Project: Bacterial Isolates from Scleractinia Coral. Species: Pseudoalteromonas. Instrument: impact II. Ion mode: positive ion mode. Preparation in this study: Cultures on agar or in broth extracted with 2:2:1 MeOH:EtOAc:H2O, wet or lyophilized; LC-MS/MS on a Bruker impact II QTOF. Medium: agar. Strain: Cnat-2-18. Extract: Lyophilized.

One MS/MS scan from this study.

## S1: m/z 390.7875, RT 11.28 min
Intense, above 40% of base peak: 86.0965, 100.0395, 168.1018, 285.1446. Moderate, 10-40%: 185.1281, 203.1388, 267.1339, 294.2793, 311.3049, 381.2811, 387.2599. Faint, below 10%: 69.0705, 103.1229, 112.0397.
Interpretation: Fragments with one fitting formula: 112.0397 C5H6NO2+, 103.1229 C5H15N2+, 100.0395 C4H6NO2+, 86.0965 C5H12N+, 69.0705 C5H9+.
